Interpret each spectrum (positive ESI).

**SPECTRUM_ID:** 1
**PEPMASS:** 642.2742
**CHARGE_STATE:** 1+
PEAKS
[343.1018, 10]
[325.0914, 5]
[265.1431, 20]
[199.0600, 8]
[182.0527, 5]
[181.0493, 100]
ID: Tentatively COc1cc(C(=O)OCC2OC(OC3CC4(C)COC(C)(C3)C4(O)C=CC(C)=CC(=O)O)C(O)C(O)C2O)cc(OC)c1O or a related isomer (C30H40O14, [M+NH4]+). Confidence 0.57. It comes off at 225 s.
Chance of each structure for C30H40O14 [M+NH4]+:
  COc1cc(C(=O)OCC2OC(OC3CC4(C)COC(C)(C3)C4(O)C=CC(C)=CC(=O)O)C(O)C(O)C2O)cc(OC)c1O 0.57
  other 0.43
Peak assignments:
  m/z 181.0493 C9H9O4+
  m/z 199.0600 C9H11O5+
  m/z 265.1431 C15H21O4+
  m/z 325.0914 C15H17O8+
  m/z 343.1018 C15H19O9+

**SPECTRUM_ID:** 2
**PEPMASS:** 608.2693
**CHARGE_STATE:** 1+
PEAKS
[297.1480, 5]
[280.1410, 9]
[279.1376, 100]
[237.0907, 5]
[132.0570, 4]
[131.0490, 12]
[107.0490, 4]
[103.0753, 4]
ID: Ion formula probably C30H42NO12+. Confidence 0.59. It comes off at 239 s.
Peak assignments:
  m/z 103.0753 C5H11O2+
  m/z 107.0490 C7H7O+
  m/z 131.0490 C9H7O+
  m/z 237.0907 C16H13O2+
  m/z 279.1376 C19H19O2+
  m/z 297.1480 C19H21O3+

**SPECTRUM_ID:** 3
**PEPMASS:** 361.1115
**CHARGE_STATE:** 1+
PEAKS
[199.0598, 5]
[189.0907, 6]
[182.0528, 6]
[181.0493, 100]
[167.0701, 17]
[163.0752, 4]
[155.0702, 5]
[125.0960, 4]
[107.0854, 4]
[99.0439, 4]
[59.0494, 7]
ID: C15H21O10+; most likely C15H20O10 as [M+H]+. No structure assigned. Confidence 0.79. It comes off at 241 s.
Chance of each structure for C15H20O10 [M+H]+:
  COc1cc(C(=O)OCC2OC(O)C(O)C(O)C2O)cc(OC)c1O 0.25
  Benzoic acid + 1O, 2MeO, O-Hex, COc1cc(C(=O)OC2OC(CO)C(O)C(O)C2O)cc(OC)c1O 0.04
  other 0.71
Peak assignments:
  m/z 59.0494 C3H7O+
  m/z 99.0439 C5H7O2+
  m/z 107.0854 C8H11+
  m/z 155.0702 C8H11O3+
  m/z 163.0752 C10H11O2+ loss of C5H10O8
  m/z 167.0701 C9H11O3+ loss of C6H10O7
  m/z 181.0493 C9H9O4+ loss of C6H12O6
  m/z 189.0907 C12H13O2+ loss of C3H8O8
  m/z 199.0598 C9H11O5+ loss of C6H10O5

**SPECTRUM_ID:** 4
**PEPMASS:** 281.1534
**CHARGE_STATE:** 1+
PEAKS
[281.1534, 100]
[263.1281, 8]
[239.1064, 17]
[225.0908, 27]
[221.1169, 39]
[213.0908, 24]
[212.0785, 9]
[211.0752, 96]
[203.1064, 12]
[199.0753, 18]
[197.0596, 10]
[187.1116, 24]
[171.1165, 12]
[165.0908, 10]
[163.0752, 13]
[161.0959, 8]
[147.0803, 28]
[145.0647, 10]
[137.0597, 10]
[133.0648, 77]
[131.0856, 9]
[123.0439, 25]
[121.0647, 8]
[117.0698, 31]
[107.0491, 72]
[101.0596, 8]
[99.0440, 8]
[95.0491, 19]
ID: C19H21O2+; most likely C19H20O2 as [M+H]+. No structure assigned. Confidence 0.82. It comes off at 242 s.
Chance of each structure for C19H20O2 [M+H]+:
  Oc1ccc2cc1Oc1ccc(cc1)CCCC=CCC2 0.27
  other 0.73
Peak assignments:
  m/z 95.0491 C6H7O+ loss of C13H14O
  m/z 99.0440 C5H7O2+ loss of C14H14
  m/z 101.0596 C5H9O2+ loss of C14H12
  m/z 107.0491 C7H7O+ loss of C12H14O
  m/z 117.0698 C9H9+ loss of C10H12O2
  m/z 121.0647 C8H9O+ loss of C11H12O
  m/z 123.0439 C7H7O2+ loss of C12H14
  m/z 131.0856 C10H11+ loss of C9H10O2
  m/z 133.0648 C9H9O+ loss of C10H12O
  m/z 137.0597 C8H9O2+ loss of C11H12
  m/z 145.0647 C10H9O+ loss of C9H12O
  m/z 147.0803 C10H11O+ loss of C9H10O
  m/z 161.0959 C11H13O+ loss of C8H8O
  m/z 163.0752 C10H11O2+ loss of C9H10
  m/z 165.0908 C10H13O2+ loss of C9H8
  m/z 171.1165 C13H15+ loss of C6H6O2
  m/z 187.1116 C13H15O+ loss of C6H6O
  m/z 197.0596 C13H9O2+ loss of C6H12
  m/z 199.0753 C13H11O2+ loss of C6H10
  m/z 203.1064 C13H15O2+ loss of C6H6
  m/z 211.0752 C14H11O2+ loss of C5H10
  m/z 213.0908 C14H13O2+ loss of C5H8
  m/z 225.0908 C15H13O2+ loss of C4H8
  m/z 239.1064 C16H15O2+ loss of C3H6
  m/z 281.1534 C19H21O2+ (precursor)

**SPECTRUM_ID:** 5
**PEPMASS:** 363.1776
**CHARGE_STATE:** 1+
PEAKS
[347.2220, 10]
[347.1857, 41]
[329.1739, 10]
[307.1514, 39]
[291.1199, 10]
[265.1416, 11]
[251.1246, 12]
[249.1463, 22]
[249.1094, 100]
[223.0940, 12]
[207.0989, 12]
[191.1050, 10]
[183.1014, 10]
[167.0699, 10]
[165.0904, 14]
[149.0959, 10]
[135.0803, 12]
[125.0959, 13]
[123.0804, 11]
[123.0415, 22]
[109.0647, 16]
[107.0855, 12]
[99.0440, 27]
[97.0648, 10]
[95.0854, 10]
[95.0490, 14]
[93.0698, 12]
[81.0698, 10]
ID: Ion formula probably C18H28NaO6+. This ion alone may not settle the call. Confidence 0.65. It comes off at 245 s.
Peak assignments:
  m/z 81.0698 C6H9+
  m/z 93.0698 C7H9+
  m/z 95.0490 C6H7O+
  m/z 95.0854 C7H11+
  m/z 97.0648 C6H9O+
  m/z 99.0440 C5H7O2+
  m/z 107.0855 C8H11+
  m/z 109.0647 C7H9O+
  m/z 123.0415 C5H8NaO2+
  m/z 135.0803 C9H11O+
  m/z 149.0959 C10H13O+
  m/z 165.0904 C10H13O2+ loss of C8H15NaO4
  m/z 167.0699 C9H11O3+ loss of C9H17NaO3
  m/z 183.1014 C10H15O3+ loss of C8H13NaO3
  m/z 207.0989 C10H16NaO3+ loss of C8H12O3
  m/z 223.0940 C10H16NaO4+ loss of C8H12O2
  m/z 249.1094 C12H18NaO4+ loss of C6H10O2
  m/z 249.1463 C13H22NaO3+ loss of C5H6O3
  m/z 251.1246 C12H20NaO4+ loss of C6H8O2
  m/z 265.1416 C13H22NaO4+ loss of C5H6O2
  m/z 291.1199 C14H20NaO5+ loss of C4H8O
  m/z 307.1514 C15H24NaO5+ loss of C3H4O

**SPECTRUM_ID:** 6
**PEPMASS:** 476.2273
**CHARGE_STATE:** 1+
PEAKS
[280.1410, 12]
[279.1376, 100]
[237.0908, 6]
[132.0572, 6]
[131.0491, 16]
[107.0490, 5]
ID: Ion formula probably C25H34NO8+. Confidence 0.51. It comes off at 246 s.
Peak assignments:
  m/z 107.0490 C7H7O+
  m/z 131.0491 C9H7O+
  m/z 237.0908 C16H13O2+
  m/z 279.1376 C19H19O2+ loss of C6H15NO6

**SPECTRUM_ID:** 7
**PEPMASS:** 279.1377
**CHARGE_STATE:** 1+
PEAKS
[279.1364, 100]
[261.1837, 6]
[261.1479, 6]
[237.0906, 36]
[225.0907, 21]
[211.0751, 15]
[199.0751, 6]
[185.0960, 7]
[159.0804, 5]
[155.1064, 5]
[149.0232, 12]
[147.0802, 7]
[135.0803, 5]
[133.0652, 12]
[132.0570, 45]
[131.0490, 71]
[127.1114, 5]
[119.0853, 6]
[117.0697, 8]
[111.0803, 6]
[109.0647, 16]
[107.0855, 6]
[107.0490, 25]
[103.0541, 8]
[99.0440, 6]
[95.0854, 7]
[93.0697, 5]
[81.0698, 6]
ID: Ion formula probably C19H19O2+. Confidence 0.68. It comes off at 251 s.
Peak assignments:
  m/z 81.0698 C6H9+ loss of C13H10O2
  m/z 93.0697 C7H9+ loss of C12H10O2
  m/z 95.0854 C7H11+ loss of C12H8O2
  m/z 99.0440 C5H7O2+ loss of C14H12
  m/z 103.0541 C8H7+ loss of C11H12O2
  m/z 107.0490 C7H7O+ loss of C12H12O
  m/z 107.0855 C8H11+ loss of C11H8O2
  m/z 109.0647 C7H9O+ loss of C12H10O
  m/z 111.0803 C7H11O+ loss of C12H8O
  m/z 117.0697 C9H9+ loss of C10H10O2
  m/z 119.0853 C9H11+ loss of C10H8O2
  m/z 131.0490 C9H7O+ loss of C10H12O
  m/z 132.0570 C9H8O+•
  m/z 133.0652 C9H9O+ loss of C10H10O
  m/z 135.0803 C9H11O+ loss of C10H8O
  m/z 147.0802 C10H11O+ loss of C9H8O
  m/z 159.0804 C11H11O+ loss of C8H8O
  m/z 185.0960 C13H13O+ loss of C6H6O
  m/z 199.0751 C13H11O2+ loss of C6H8
  m/z 211.0751 C14H11O2+ loss of C5H8
  m/z 225.0907 C15H13O2+ loss of C4H6
  m/z 237.0906 C16H13O2+ loss of C3H6
  m/z 279.1364 C19H19O2+ (precursor)

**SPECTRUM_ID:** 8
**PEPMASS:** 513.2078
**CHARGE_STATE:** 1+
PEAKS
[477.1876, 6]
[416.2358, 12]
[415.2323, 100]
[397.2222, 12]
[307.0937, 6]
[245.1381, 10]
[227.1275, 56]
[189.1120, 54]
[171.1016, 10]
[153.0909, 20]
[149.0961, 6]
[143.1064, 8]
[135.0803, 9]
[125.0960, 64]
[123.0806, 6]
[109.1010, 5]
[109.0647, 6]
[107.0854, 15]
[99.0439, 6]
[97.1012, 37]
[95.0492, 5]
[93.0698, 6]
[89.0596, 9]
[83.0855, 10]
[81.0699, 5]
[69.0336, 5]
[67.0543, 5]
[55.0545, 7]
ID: Tentatively the lipid PA 18:2;O4 (C21H37O12P, [M+H]+). Confidence 0.85. It comes off at 252 s.
Peak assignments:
  m/z 55.0545 C4H7+
  m/z 67.0543 C5H7+
  m/z 69.0336 C4H5O+
  m/z 81.0699 C6H9+
  m/z 83.0855 C6H11+
  m/z 89.0596 C4H9O2+
  m/z 93.0698 C7H9+
  m/z 95.0492 C6H7O+
  m/z 97.1012 C7H13+
  m/z 99.0439 C5H7O2+
  m/z 107.0854 C8H11+
  m/z 109.0647 C7H9O+
  m/z 109.1010 C8H13+
  m/z 135.0803 C9H11O+
  m/z 143.1064 C8H15O2+
  m/z 149.0961 C10H13O+
  m/z 153.0909 C9H13O2+
  m/z 171.1016 C9H15O3+
  m/z 189.1120 C9H17O4+
  m/z 227.1275 C12H19O4+
  m/z 245.1381 C12H21O5+
  m/z 307.0937 C12H20O7P+
  m/z 415.2323 C21H35O8+ loss of H3PO4
  m/z 477.1876 C21H34O10P+ loss of 2 H2O

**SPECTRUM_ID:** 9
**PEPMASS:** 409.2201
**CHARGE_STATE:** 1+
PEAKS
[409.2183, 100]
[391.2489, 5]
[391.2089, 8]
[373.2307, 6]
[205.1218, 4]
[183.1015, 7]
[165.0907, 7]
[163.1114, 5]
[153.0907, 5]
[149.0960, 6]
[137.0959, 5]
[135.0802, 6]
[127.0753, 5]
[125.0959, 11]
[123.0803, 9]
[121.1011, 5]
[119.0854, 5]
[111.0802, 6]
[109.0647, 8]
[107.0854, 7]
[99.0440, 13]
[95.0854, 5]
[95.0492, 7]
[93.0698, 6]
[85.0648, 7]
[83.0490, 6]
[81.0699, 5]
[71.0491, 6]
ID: C20H34NaO7+; most likely C20H34O7 as [M+Na]+. No structure assigned. Confidence 0.83. It comes off at 266 s.
Peak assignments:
  m/z 71.0491 C4H7O+
  m/z 81.0699 C6H9+
  m/z 83.0490 C5H7O+
  m/z 85.0648 C5H9O+
  m/z 93.0698 C7H9+
  m/z 95.0492 C6H7O+
  m/z 95.0854 C7H11+
  m/z 99.0440 C5H7O2+
  m/z 107.0854 C8H11+
  m/z 109.0647 C7H9O+
  m/z 111.0802 C7H11O+
  m/z 119.0854 C9H11+
  m/z 127.0753 C7H11O2+
  m/z 135.0802 C9H11O+
  m/z 137.0959 C9H13O+
  m/z 149.0960 C10H13O+
  m/z 153.0907 C9H13O2+
  m/z 163.1114 C11H15O+
  m/z 165.0907 C10H13O2+
  m/z 183.1015 C10H15O3+
  m/z 205.1218 C13H17O2+
  m/z 391.2089 C20H32NaO6+ loss of H2O
  m/z 409.2183 C20H34NaO7+ (precursor)

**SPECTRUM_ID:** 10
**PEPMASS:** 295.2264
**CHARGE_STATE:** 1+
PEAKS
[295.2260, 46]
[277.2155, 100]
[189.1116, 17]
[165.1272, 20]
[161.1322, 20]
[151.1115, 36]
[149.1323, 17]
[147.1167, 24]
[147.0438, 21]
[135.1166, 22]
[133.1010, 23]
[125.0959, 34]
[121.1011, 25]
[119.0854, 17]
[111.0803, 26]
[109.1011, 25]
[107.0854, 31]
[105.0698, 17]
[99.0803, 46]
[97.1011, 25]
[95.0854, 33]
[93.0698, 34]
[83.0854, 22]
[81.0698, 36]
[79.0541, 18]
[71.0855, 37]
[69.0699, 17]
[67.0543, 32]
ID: C18H31O3+; most likely C18H30O3 as [M+H]+. No structure assigned. Likely class: Fatty Acyls. Confidence 0.95. It comes off at 277 s.
Peak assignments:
  m/z 67.0543 C5H7+
  m/z 69.0699 C5H9+
  m/z 71.0855 C5H11+
  m/z 79.0541 C6H7+
  m/z 81.0698 C6H9+
  m/z 83.0854 C6H11+
  m/z 93.0698 C7H9+
  m/z 95.0854 C7H11+
  m/z 97.1011 C7H13+ loss of C11H18O3
  m/z 99.0803 C6H11O+ loss of C12H20O2
  m/z 105.0698 C8H9+ loss of C10H22O3
  m/z 107.0854 C8H11+ loss of C10H20O3
  m/z 109.1011 C8H13+ loss of C10H18O3
  m/z 111.0803 C7H11O+ loss of C11H20O2
  m/z 119.0854 C9H11+ loss of C9H20O3
  m/z 133.1010 C10H13+ loss of C8H18O3
  m/z 135.1166 C10H15+ loss of C8H16O3
  m/z 147.1167 C11H15+ loss of C7H16O3
  m/z 149.1323 C11H17+ loss of C7H14O3
  m/z 151.1115 C10H15O+ loss of C8H16O2
  m/z 161.1322 C12H17+ loss of C6H14O3
  m/z 165.1272 C11H17O+ loss of C7H14O2
  m/z 277.2155 C18H29O2+ loss of H2O
  m/z 295.2260 C18H31O3+ (precursor)

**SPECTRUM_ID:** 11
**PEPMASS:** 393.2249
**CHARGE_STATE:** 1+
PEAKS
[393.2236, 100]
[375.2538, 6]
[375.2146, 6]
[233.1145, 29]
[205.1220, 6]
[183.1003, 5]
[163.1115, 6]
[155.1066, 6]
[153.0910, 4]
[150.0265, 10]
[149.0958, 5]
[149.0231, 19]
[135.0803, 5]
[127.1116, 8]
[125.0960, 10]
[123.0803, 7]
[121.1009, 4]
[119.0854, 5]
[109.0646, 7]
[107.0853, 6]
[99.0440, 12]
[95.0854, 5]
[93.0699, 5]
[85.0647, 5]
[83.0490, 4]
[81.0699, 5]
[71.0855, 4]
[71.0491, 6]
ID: Losses from the precursor: H2O to 375.2146. By mass alone: 163.1115 C11H15O+, 155.1066 C9H15O2+, 153.0910 C9H13O2+, 149.0958 C10H13O+, 135.0803 C9H11O+, 127.1116 C8H15O+, 119.0854 C9H11+, 109.0646 C7H9O+, 107.0853 C8H11+, 99.0440 C5H7O2+, 95.0854 C7H11+, 93.0699 C7H9+, 85.0647 C5H9O+, 83.0490 C5H7O+, 81.0699 C6H9+, 71.0855 C5H11+, 71.0491 C4H7O+. It comes off at 294 s.

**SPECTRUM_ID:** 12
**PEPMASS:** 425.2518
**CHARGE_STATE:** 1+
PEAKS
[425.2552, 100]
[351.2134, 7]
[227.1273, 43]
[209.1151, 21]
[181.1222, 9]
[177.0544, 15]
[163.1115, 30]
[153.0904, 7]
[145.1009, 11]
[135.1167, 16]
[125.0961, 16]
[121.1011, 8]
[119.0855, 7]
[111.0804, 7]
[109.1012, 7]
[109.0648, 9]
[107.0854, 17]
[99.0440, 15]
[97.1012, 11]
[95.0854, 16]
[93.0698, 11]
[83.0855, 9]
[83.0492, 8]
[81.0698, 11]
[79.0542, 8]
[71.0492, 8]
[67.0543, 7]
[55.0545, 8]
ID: C23H37O7+; most likely C23H36O7 as [M+H]+. No structure assigned. Confidence 0.74. It comes off at 302 s.
Peak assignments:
  m/z 55.0545 C4H7+
  m/z 67.0543 C5H7+
  m/z 71.0492 C4H7O+
  m/z 79.0542 C6H7+
  m/z 81.0698 C6H9+
  m/z 83.0492 C5H7O+
  m/z 83.0855 C6H11+
  m/z 93.0698 C7H9+
  m/z 95.0854 C7H11+
  m/z 97.1012 C7H13+
  m/z 99.0440 C5H7O2+
  m/z 107.0854 C8H11+
  m/z 109.0648 C7H9O+
  m/z 109.1012 C8H13+
  m/z 111.0804 C7H11O+
  m/z 119.0855 C9H11+
  m/z 135.1167 C10H15+
  m/z 145.1009 C11H13+
  m/z 153.0904 C9H13O2+
  m/z 163.1115 C11H15O+
  m/z 177.0544 C10H9O3+
  m/z 181.1222 C11H17O2+
  m/z 227.1273 C12H19O4+ loss of C11H18O3
  m/z 425.2552 C23H37O7+ (precursor)

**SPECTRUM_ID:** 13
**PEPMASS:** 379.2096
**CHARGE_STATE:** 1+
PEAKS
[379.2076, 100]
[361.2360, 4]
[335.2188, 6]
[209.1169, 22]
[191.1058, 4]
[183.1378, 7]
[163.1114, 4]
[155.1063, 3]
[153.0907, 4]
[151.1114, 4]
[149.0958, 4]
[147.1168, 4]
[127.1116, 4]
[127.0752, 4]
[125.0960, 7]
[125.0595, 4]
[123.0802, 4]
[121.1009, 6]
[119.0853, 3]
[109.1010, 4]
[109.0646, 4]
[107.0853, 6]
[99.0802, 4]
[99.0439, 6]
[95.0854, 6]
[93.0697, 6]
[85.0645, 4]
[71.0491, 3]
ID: Ion formula probably C19H32NaO6+. This ion alone may not settle the call. Confidence 0.56. It comes off at 303 s.
Peak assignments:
  m/z 71.0491 C4H7O+
  m/z 85.0645 C5H9O+
  m/z 93.0697 C7H9+
  m/z 95.0854 C7H11+
  m/z 99.0439 C5H7O2+
  m/z 99.0802 C6H11O+
  m/z 107.0853 C8H11+
  m/z 109.0646 C7H9O+
  m/z 109.1010 C8H13+
  m/z 119.0853 C9H11+
  m/z 125.0595 C7H9O2+
  m/z 127.0752 C7H11O2+
  m/z 127.1116 C8H15O+
  m/z 147.1168 C11H15+
  m/z 149.0958 C10H13O+
  m/z 151.1114 C10H15O+
  m/z 153.0907 C9H13O2+
  m/z 155.1063 C9H15O2+
  m/z 163.1114 C11H15O+
  m/z 183.1378 C11H19O2+ loss of C8H13NaO4
  m/z 191.1058 C12H15O2+ loss of C7H17NaO4
  m/z 209.1169 C12H17O3+ loss of C7H15NaO3
  m/z 335.2188 C18H32NaO4+ loss of CO2
  m/z 379.2076 C19H32NaO6+ (precursor)

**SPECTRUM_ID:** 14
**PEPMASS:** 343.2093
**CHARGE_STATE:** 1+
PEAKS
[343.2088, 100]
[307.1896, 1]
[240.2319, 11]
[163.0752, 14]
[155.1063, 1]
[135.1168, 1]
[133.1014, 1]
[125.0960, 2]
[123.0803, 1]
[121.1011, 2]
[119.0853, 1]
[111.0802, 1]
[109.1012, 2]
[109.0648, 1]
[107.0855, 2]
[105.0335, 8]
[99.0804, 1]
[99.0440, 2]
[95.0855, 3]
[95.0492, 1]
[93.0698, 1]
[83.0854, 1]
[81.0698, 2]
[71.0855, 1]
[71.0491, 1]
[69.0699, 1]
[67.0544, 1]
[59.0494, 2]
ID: Ion formula probably C16H32NaO6+. This ion alone may not settle the call. Confidence 0.84. It comes off at 312 s.
Peak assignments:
  m/z 59.0494 C3H7O+
  m/z 67.0544 C5H7+
  m/z 69.0699 C5H9+
  m/z 71.0491 C4H7O+
  m/z 71.0855 C5H11+
  m/z 81.0698 C6H9+
  m/z 83.0854 C6H11+
  m/z 93.0698 C7H9+
  m/z 95.0492 C6H7O+
  m/z 95.0855 C7H11+
  m/z 99.0440 C5H7O2+
  m/z 99.0804 C6H11O+
  m/z 105.0335 C7H5O+
  m/z 107.0855 C8H11+
  m/z 109.0648 C7H9O+
  m/z 109.1012 C8H13+
  m/z 111.0802 C7H11O+
  m/z 119.0853 C9H11+
  m/z 133.1014 C10H13+
  m/z 135.1168 C10H15+
  m/z 155.1063 C9H15O2+ loss of C7H17NaO4
  m/z 163.0752 C10H11O2+ loss of C6H21NaO4
  m/z 343.2088 C16H32NaO6+ (precursor)

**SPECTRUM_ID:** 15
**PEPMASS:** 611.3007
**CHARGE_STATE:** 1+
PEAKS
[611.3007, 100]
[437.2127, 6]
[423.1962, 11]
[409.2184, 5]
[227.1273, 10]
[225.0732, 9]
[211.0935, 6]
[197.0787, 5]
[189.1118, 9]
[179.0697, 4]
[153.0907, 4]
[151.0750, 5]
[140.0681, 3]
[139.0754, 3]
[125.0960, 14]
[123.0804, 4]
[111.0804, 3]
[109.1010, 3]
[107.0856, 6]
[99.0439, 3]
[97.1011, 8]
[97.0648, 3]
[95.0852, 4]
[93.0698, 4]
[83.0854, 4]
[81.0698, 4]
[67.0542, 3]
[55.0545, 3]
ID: Ion formula probably C29H48NaO12+. It comes off at 313 s.
Peak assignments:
  m/z 55.0545 C4H7+
  m/z 67.0542 C5H7+
  m/z 81.0698 C6H9+
  m/z 83.0854 C6H11+
  m/z 93.0698 C7H9+
  m/z 95.0852 C7H11+
  m/z 97.0648 C6H9O+
  m/z 97.1011 C7H13+
  m/z 99.0439 C5H7O2+
  m/z 107.0856 C8H11+
  m/z 109.1010 C8H13+
  m/z 111.0804 C7H11O+
  m/z 139.0754 C8H11O2+
  m/z 151.0750 C9H11O2+
  m/z 153.0907 C9H13O2+
  m/z 179.0697 C10H11O3+
  m/z 189.1118 C9H17O4+
  m/z 197.0787 C8H14NaO4+
  m/z 211.0935 C9H16NaO4+
  m/z 225.0732 C9H14NaO5+
  m/z 227.1273 C12H19O4+
  m/z 409.2184 C20H34NaO7+
  m/z 437.2127 C21H34NaO8+ loss of C8H14O4
  m/z 611.3007 C29H48NaO12+ (precursor)

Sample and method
Acquired on: Q Exactive
Study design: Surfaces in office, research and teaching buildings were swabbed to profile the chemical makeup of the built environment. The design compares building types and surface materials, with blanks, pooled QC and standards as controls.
Sample metadata: method: C18 positive ESI Q Exactive Plus; run type: blank
Dataset: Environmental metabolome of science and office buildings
